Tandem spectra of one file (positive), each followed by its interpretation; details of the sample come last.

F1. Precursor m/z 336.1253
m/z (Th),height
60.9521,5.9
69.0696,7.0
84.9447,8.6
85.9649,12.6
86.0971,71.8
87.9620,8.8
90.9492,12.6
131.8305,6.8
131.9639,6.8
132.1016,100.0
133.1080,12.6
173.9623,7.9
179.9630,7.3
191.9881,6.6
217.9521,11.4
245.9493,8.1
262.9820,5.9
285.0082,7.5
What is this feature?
Small ions: 86.0971 C5H12N+, 69.0696 C5H9+. Formula: undetermined. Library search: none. Retention time: 2.1 min.

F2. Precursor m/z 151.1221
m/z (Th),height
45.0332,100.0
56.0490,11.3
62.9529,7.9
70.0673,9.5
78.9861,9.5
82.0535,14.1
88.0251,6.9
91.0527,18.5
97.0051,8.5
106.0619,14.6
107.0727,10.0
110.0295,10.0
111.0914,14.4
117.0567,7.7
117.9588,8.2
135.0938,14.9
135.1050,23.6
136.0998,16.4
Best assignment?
C9H15N2+; most likely C9H14N2 as [M+H]+. No structure assigned. Retention time: 26.5 min.

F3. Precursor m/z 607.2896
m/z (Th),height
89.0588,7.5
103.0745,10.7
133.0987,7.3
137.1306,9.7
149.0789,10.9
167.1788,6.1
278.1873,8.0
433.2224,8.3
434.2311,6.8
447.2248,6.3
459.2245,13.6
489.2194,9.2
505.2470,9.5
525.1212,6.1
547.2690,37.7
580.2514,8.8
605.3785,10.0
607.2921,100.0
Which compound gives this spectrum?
Losses from the precursor: C2H4O2 to 547.2690. Small ions: 167.1788 C12H23+, 89.0588 C4H9O2+. Formula: undetermined. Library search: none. Retention time: 24.8 min.

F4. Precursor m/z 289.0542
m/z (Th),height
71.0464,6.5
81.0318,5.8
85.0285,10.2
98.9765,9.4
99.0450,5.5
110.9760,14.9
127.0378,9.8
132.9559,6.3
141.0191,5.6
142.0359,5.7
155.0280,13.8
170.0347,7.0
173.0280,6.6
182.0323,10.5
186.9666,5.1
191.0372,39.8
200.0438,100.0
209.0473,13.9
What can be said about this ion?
Small ions: 141.0191 C6H5O4+, 99.0450 C5H7O2+, 85.0285 C4H5O2+. Formula: undetermined. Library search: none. Retention time: 1.5 min.

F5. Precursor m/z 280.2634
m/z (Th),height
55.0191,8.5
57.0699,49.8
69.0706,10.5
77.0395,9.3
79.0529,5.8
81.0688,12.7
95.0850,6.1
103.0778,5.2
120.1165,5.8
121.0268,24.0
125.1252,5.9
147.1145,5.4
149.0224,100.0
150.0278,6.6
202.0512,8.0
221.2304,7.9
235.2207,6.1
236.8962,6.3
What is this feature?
Tentative composition C18H34NO+. A better scan would help confirm this. Some main peaks are unassigned, so the spectrum may be mixed. Retention time: 20.2 min.

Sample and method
Sample origin: Nepenthes x ventrata
Acquired on: Bruker Daltonics maXis series
Study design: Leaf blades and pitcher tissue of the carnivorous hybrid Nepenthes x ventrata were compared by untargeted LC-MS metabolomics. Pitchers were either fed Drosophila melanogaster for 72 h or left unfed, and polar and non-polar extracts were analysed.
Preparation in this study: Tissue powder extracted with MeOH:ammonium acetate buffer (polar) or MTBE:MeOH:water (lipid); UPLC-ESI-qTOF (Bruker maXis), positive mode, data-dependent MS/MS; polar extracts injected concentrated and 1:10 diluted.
Method: diluted 1:10 injection, positive mode
Material: pitcher tissue
Time: 72 h
Treatment: fed Drosophila melanogaster
Extract: polar (methanol buffer)
Dataset: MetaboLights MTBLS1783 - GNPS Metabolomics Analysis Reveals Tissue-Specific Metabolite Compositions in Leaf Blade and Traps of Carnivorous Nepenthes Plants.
